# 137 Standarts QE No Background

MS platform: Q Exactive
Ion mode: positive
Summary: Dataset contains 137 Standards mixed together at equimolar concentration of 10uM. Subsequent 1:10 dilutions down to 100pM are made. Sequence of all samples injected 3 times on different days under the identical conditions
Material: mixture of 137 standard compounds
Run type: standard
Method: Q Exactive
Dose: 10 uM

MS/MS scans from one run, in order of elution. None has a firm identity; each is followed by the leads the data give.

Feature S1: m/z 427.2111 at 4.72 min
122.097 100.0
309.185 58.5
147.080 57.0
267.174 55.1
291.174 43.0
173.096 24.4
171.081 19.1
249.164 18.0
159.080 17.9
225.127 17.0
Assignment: By mass alone: 122.097 C8H12N+.

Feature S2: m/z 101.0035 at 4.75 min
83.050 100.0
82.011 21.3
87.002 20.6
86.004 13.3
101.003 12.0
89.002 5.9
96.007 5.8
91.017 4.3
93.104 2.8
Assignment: No confident match or formula.

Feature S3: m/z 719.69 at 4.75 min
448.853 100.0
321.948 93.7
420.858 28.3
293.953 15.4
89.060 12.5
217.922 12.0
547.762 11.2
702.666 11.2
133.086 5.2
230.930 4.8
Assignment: By mass alone: 133.086 C6H13O3+, 89.060 C4H9O2+.

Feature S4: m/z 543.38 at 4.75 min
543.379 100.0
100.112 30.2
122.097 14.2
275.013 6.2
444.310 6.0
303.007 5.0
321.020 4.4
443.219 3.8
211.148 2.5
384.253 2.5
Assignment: By mass alone: 122.097 C8H12N+, 100.112 C6H14N+.

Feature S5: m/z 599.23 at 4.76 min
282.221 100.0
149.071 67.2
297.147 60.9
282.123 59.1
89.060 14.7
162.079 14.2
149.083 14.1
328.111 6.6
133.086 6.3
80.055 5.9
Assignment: By mass alone: 89.060 C4H9O2+.

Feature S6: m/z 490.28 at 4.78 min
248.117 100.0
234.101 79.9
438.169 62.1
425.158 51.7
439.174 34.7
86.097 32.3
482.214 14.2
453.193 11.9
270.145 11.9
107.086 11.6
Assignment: By mass alone: 107.086 C8H11+, 86.097 C5H12N+. Often a marker: 86.097 (leucine or isoleucine immonium); isomers are possible.

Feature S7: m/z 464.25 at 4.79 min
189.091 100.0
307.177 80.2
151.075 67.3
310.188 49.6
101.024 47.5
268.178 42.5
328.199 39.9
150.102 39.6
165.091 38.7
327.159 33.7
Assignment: By mass alone: 150.102 C8H12N3+, 101.024 C4H5O3+.

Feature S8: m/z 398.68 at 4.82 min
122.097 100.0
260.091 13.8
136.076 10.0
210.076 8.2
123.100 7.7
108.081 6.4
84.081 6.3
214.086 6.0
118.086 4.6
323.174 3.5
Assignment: By mass alone: 136.076 C8H10NO+, 122.097 C8H12N+, 108.081 C7H10N+, 84.081 C5H10N+.
